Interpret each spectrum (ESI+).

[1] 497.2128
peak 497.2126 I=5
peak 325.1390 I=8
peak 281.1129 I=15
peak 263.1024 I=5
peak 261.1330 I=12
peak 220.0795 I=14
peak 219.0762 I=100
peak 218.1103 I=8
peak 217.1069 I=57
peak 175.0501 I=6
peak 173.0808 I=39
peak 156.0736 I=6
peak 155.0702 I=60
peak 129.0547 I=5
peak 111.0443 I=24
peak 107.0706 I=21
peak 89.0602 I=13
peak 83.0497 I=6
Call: Likely magnesium adduct ion: MgC17H37N4O9S+. Retention 235 s.

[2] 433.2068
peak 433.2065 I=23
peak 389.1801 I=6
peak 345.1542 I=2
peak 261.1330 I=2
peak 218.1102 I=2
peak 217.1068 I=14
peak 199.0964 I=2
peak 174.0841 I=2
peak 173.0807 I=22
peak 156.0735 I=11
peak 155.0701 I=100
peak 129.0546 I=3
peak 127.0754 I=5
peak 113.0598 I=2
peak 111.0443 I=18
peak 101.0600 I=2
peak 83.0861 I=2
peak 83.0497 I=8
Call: Tentatively 1,4,7,14,17,20-hexaoxacyclohexacosane-8,13,21,26-tetrone, O=C1CCCCC(=O)OCCOCCOC(=O)CCCCC(=O)OCCOCCO1 (C20H32O10, [M+H]+). Retention 239 s.
Annotated peaks: 83.0497 C5H7O+; 111.0443 C6H7O2+; 127.0754 C7H11O2+; 217.1068 C10H17O5+; 389.1801 C18H29O9+; 433.2065 C20H33O10+ precursor
Chance of each structure for C20H32O10 [M+H]+: 0.67 1,4,7,14,17,20-hexaoxacyclohexacosane-8,13,21,26-tetrone, O=C1CCCCC(=O)OCCOCCOC(=O)CCCCC(=O)OCCOCCO1; 0.33 other

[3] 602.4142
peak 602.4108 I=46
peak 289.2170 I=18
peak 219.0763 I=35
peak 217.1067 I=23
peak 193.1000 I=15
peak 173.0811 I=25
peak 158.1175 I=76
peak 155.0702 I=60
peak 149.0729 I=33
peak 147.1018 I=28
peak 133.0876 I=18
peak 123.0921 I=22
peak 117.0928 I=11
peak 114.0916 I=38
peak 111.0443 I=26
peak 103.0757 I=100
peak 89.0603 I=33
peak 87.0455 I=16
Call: Tentative composition C28H60NO12+. Retention 240 s.
Annotated peaks: 87.0455 C4H7O2+; 89.0603 C4H9O2+; 103.0757 C5H11O2+; 111.0443 C6H7O2+; 117.0928 C6H13O2+; 133.0876 C6H13O3+; 147.1018 C7H15O3+; 158.1175 C8H16NO2+; 193.1000 C15H13+; 217.1067 C10H17O5+; 289.2170 C19H29O2+; 602.4108 C28H60NO12+ precursor

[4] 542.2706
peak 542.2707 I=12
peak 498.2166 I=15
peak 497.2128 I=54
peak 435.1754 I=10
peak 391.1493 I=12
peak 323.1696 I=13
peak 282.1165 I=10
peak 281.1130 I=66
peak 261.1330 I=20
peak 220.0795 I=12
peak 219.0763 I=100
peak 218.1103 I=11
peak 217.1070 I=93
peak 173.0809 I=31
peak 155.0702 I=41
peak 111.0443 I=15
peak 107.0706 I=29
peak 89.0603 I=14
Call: Neutral losses: C2H7N to 497.2128. Low-mass fragments fit 89.0603 C4H9O2+. No formula scored well. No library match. Retention 238 s.

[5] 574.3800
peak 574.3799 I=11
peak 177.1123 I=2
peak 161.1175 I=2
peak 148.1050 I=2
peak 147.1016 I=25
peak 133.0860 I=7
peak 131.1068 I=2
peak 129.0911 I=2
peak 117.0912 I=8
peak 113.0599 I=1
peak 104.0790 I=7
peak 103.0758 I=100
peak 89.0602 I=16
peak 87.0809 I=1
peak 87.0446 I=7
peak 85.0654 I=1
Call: Tentatively C=CCOCCOCCOCCOCCOCCOCCOCCOCCOCCOCCOCCOC (C26H52O12, [M+NH4]+). Likely class: Organooxygen compounds. Retention 237 s.
Annotated peaks: 87.0446 C4H7O2+; 89.0602 C4H9O2+; 103.0758 C5H11O2+; 117.0912 C6H13O2+; 133.0860 C6H13O3+; 147.1016 C7H15O3+; 574.3799 C26H56NO12+ precursor
Chance of each structure for C26H52O12 [M+NH4]+: 0.50 C=CCOCCOCCOCCOCCOCCOCCOCCOCCOCCOCCOCCOC; 0.06 COCCOCCOCCOCCOCCOCCOCCOCCOCCOCCOC1CCCCO1; 0.05 COCCOCCOCCOCCOCCOCCOCCOCCOCCOCCC(=O)OC(C)(C)C; 0.39 other

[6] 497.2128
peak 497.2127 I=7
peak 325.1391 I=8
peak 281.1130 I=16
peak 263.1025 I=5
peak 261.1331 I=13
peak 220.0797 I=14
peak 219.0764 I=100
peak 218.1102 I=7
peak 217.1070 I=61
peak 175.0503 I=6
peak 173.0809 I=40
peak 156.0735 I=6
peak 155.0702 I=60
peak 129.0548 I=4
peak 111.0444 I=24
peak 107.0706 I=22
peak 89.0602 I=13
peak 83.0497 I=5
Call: Likely magnesium adduct ion: MgC17H37N4O9S+. Retention 241 s.

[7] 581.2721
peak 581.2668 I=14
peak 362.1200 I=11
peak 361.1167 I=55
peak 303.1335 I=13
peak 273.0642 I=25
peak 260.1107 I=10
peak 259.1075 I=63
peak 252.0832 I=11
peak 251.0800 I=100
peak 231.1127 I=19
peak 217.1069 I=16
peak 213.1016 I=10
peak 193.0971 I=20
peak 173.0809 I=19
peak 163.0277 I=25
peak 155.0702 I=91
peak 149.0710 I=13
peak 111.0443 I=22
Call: Candidate ion formulas, none certain: C28H41N2O11+, score 0.17. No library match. Retention 237 s.

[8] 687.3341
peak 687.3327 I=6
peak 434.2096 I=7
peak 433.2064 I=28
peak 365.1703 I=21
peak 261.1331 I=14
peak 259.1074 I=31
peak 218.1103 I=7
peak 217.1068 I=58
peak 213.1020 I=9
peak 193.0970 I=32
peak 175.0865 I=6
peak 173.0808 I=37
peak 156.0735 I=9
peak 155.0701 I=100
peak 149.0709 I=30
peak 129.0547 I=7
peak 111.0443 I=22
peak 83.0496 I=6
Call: Tentative composition C32H51N2O14+. Retention 230 s.
Annotated peaks: 83.0496 C5H7O+; 111.0443 C6H7O2+; 129.0547 C6H9O3+; 149.0709 C8H9N2O+; 193.0970 C10H13N2O2+; 213.1020 C13H13N2O+; 217.1068 C10H17O5+; 259.1074 C14H15N2O3+; 261.1331 C12H21O6+; 687.3327 C32H51N2O14+ precursor

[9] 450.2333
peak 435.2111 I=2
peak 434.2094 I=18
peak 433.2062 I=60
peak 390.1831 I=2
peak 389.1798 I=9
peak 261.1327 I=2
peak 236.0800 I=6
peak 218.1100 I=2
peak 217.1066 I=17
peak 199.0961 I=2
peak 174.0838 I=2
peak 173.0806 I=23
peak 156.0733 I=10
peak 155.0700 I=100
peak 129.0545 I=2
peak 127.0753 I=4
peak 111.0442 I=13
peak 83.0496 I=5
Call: [M+NH4]+ of C20H32O10, probably 1,4,7,14,17,20-hexaoxacyclohexacosane-8,13,21,26-tetrone, O=C1CCCCC(=O)OCCOCCOC(=O)CCCCC(=O)OCCOCCO1. Retention 239 s.
Annotated peaks: 83.0496 C5H7O+; 111.0442 C6H7O2+; 217.1066 C10H17O5+; 236.0800 C8H14NO7+; 389.1798 C18H29O9+; 433.2062 C20H33O10+
Chance of each structure for C20H32O10 [M+NH4]+: 0.74 1,4,7,14,17,20-hexaoxacyclohexacosane-8,13,21,26-tetrone, O=C1CCCCC(=O)OCCOCCOC(=O)CCCCC(=O)OCCOCCO1; 0.26 other

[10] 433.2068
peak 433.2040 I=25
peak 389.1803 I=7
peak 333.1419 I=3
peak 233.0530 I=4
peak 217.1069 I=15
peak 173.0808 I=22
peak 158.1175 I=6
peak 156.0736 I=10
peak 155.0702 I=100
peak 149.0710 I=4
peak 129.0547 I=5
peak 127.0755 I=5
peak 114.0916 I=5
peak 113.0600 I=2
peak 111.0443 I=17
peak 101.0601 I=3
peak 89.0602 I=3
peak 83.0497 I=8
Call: Tentatively 1,4,7,14,17,20-hexaoxacyclohexacosane-8,13,21,26-tetrone, O=C1CCCCC(=O)OCCOCCOC(=O)CCCCC(=O)OCCOCCO1 (C20H32O10, [M+H]+). Retention 229 s.
Annotated peaks: 83.0497 C5H7O+; 111.0443 C6H7O2+; 127.0755 C7H11O2+; 129.0547 C6H9O3+; 217.1069 C10H17O5+; 233.0530 C5H13O10+; 389.1803 C18H29O9+; 433.2040 C20H33O10+ precursor
Chance of each structure for C20H32O10 [M+H]+: 0.66 1,4,7,14,17,20-hexaoxacyclohexacosane-8,13,21,26-tetrone, O=C1CCCCC(=O)OCCOCCOC(=O)CCCCC(=O)OCCOCCO1; 0.34 other

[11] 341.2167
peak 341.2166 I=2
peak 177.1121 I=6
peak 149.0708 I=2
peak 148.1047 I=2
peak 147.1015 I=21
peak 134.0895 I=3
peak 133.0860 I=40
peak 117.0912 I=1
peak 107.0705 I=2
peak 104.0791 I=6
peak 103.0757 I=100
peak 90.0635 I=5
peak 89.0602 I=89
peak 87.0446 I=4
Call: [M+H]+ of C15H32O8; a weak lead is COCCOCCOCCOCCOCCOCCOCCO or something close to it. Likely class: Organooxygen compounds. Retention 224 s.
Annotated peaks: 87.0446 C4H7O2+; 89.0602 C4H9O2+; 103.0757 C5H11O2+; 133.0860 C6H13O3+; 147.1015 C7H15O3+; 177.1121 C8H17O4+; 341.2166 C15H33O8+ precursor
Chance of each structure for C15H32O8 [M+H]+: 0.50 COCCOCCOCCOCCOCCOCCOCCO; 0.50 other

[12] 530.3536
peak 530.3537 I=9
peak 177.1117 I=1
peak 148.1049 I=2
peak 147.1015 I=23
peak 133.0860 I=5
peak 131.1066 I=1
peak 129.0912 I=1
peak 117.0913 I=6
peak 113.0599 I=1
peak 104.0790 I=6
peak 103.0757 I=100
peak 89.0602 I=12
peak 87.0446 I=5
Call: Tentatively C=CCOCCOCCOCCOCCOCCOCCOCCOCCOCCOCCOC (C24H48O11, [M+NH4]+). Retention 232 s.
Annotated peaks: 87.0446 C4H7O2+; 89.0602 C4H9O2+; 103.0757 C5H11O2+; 117.0913 C6H13O2+; 133.0860 C6H13O3+; 147.1015 C7H15O3+; 530.3537 C24H52NO11+ precursor
Chance of each structure for C24H48O11 [M+NH4]+: 0.55 C=CCOCCOCCOCCOCCOCCOCCOCCOCCOCCOCCOC; 0.03 C=COCCCOCCOCCOCCOCCOCCOCCOCCOCCOCCOC; 0.42 other

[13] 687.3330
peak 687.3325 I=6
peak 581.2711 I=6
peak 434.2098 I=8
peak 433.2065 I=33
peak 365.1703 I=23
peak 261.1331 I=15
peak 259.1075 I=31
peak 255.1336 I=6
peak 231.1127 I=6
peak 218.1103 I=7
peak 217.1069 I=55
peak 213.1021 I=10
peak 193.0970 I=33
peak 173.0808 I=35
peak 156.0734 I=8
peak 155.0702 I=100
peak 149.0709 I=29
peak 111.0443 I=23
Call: Tentative composition C32H51N2O14+. Retention 235 s.
Annotated peaks: 111.0443 C6H7O2+; 149.0709 C8H9N2O+; 193.0970 C10H13N2O2+; 213.1021 C13H13N2O+; 217.1069 C10H17O5+; 231.1127 C13H15N2O2+; 255.1336 C12H19N2O4+; 259.1075 C14H15N2O3+; 261.1331 C12H21O6+; 581.2711 C28H41N2O11+; 687.3325 C32H51N2O14+ precursor

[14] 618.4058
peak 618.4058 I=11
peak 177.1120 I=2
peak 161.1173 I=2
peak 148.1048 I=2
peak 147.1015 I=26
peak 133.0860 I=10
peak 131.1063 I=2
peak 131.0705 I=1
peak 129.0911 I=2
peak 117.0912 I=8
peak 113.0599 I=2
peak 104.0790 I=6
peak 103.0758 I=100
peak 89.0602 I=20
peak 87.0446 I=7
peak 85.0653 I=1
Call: Tentatively C=CCOCCOCCOCCOCCOCCOCCOCCOCCOCCOCCOCCOCCOC (C28H56O13, [M+NH4]+). Retention 238 s.
Annotated peaks: 87.0446 C4H7O2+; 89.0602 C4H9O2+; 103.0758 C5H11O2+; 117.0912 C6H13O2+; 133.0860 C6H13O3+; 147.1015 C7H15O3+; 618.4058 C28H60NO13+ precursor
Chance of each structure for C28H56O13 [M+NH4]+: 0.57 C=CCOCCOCCOCCOCCOCCOCCOCCOCCOCCOCCOCCOCCOC; 0.05 COCCOCCOCCOCCOCCOCCOCCOCCOCCOCCOCCOC1CCCCO1; 0.03 C=COCCCOCCOCCOCCOCCOCCOCCOCCOCCOCCOCCOCCOC; 0.35 other

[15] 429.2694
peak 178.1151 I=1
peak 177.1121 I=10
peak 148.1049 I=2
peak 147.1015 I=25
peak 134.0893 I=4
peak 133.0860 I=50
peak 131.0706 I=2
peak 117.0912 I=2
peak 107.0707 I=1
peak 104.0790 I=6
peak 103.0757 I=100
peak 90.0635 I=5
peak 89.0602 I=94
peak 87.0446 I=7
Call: [M+H]+ of C19H40O10, probably nonaethylene glycol monomethyl ether, COCCOCCOCCOCCOCCOCCOCCOCCOCCO. Retention 228 s.
Annotated peaks: 87.0446 C4H7O2+; 89.0602 C4H9O2+; 103.0757 C5H11O2+ (*CCOCCOC); 133.0860 C6H13O3+; 147.1015 C7H15O3+ (*CCOCCOCCOC); 177.1121 C8H17O4+
Chance of each structure for C19H40O10 [M+H]+: 0.76 nonaethylene glycol monomethyl ether, COCCOCCOCCOCCOCCOCCOCCOCCOCCO; 0.24 other

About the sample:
Organism or sample type: Homo sapiens
MS platform: Q Exactive
Study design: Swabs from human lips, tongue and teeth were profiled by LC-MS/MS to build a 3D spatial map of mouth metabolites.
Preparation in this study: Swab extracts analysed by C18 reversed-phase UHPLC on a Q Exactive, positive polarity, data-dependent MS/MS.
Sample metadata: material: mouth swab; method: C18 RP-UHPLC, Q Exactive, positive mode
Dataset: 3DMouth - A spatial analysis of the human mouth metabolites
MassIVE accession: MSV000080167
